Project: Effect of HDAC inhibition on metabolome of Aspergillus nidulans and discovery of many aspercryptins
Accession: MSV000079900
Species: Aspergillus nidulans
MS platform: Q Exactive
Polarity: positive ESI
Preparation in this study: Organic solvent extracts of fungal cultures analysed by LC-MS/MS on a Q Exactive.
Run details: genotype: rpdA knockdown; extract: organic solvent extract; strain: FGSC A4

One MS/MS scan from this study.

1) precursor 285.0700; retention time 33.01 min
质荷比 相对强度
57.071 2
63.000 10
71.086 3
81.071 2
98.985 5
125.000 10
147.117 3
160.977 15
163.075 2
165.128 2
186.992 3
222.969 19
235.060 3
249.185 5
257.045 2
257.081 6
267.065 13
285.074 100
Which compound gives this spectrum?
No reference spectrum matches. No formula scored well. By mass alone: 81.071 C6H9+, 71.086 C5H11+.
